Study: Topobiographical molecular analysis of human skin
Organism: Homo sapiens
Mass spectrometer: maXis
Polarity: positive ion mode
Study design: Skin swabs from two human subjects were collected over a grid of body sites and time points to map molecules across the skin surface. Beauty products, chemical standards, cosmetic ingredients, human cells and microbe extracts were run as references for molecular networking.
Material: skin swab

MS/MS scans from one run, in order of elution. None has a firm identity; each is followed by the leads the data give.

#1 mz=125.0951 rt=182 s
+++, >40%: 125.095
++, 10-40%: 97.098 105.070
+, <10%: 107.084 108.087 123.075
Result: Ion formula probably C8H13O+.

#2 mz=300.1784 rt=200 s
+++, >40%: 223.132 [C13H19O3+] 265.143 [C15H21O4+] 283.156
++, 10-40%: 101.058 [C5H9O2+] 111.082 131.087 [C10H11+] 167.108 171.114 [C13H15+] 187.077 224.132 247.134 [C15H19O3+] 263.124 265.069 265.178 284.157
+, <10%: 106.040 119.100 123.080 [C8H11O+] 133.070 143.052 144.091 145.101 [C11H13+] 163.078 209.081 249.150 273.110 275.262 287.089
Result: Ion formula probably C15H26NO5+. Confidence 0.61.

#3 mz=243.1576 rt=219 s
+++, >40%: 133.100 [C10H13+] 139.111 [C9H15O+] 173.132 191.142 209.153
++, 10-40%: 93.068 [C7H9+] 95.047 [C6H7O+] 99.045 [C5H7O2+] 105.070 [C8H9+] 107.084 [C8H11+] 109.064 [C7H9O+] 121.063 [C8H9O+] 121.100 [C9H13+] 123.076 123.115 [C9H15+] 125.094 [C8H13O+] 127.075 [C7H11O2+] 131.085 [C10H11+] 135.079 147.117 [C11H15+] 149.097 [C10H13O+] 153.088 163.146 [C12H19+] 192.147 201.101 207.139 [C13H19O2+] 210.154 225.148 [C13H21O3+]
Result: Ion C13H23O4+, likely [M+H]+ of C13H22O4; structure open. Confidence 0.81.

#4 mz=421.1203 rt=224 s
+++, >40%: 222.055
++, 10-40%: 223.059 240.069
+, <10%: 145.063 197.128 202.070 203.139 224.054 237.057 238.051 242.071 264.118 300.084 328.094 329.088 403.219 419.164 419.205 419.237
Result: Ion formula probably C18H26N2NaO4S2+. Confidence 0.71.

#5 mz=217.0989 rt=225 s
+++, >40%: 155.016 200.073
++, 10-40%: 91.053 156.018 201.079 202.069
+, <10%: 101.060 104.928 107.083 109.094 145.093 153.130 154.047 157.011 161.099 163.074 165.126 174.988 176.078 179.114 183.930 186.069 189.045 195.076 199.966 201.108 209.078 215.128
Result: Ion C9H17N2O2S+, likely [M+NH4]+ of C9H13NO2S; structure open. Much of the strong signal is not assigned to this ion.

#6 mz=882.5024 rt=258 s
+++, >40%: 245.136 [C12H21O5+] 415.230 [C21H35O8+] 450.268 [C21H40NO9+] 455.221
++, 10-40%: 91.055 [C7H7+] 105.067 125.097 [C8H13O+] 129.069 [C10H9+] 131.085 [C10H11+] 133.065 [C9H9O+] 155.085 [C12H11+] 167.072 227.127 [C12H19O4+] 228.129 263.074 [C10H15O8+] 397.218 416.233 433.242 [C21H37O9+] 434.247 447.234 451.265 477.215 631.014 778.265
+, <10%: 142.086 [C7H12NO2+] 171.125 246.137 476.276 [C30H38NO4+]
Result: Ion formula probably C42H76NO18+.

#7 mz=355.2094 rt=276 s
+++, >40%: 167.106 [C10H15O2+]
++, 10-40%: 107.085 [C8H11+] 149.096 [C10H13O+] 168.104 171.098 183.135 189.110 [C9H17O4+] 197.112 337.199 [C19H29O5+] 353.200 353.231
+, <10%: 105.069 [C8H9+] 109.063 [C7H9O+] 120.092 123.082 [C8H11O+] 143.081 146.062 154.094 155.102 157.099 [C12H13+] 178.174 239.128 [C13H19O4+] 245.154 [C16H21O2+] 268.132 275.199 [C18H27O2+] 291.037 293.157 293.212 [C18H29O3+]
Result: Ion formula probably C19H31O6+. This spectrum alone may not be enough to confirm it. Confidence 0.51.

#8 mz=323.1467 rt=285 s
+++, >40%: 177.090 [C11H13O2+]
++, 10-40%: 105.033 [C7H5O+] 178.093
+, <10%: 105.069 [C8H9+] 106.035 109.065 [C7H9O+] 123.042 [C7H7O2+] 123.087 125.140 130.078 144.084 163.112 [C11H15O+] 165.089 [C10H13O2+] 191.106 [C12H15O2+] 195.106 201.107 202.111 223.133 [C13H19O3+] 241.158 249.126 257.154 285.277 289.178 290.179 303.285 307.158 321.126 321.165
Result: Ion C17H23O6+, likely [M+H]+ of C17H22O6; structure open. This scan alone may not settle the call. Confidence 0.81.
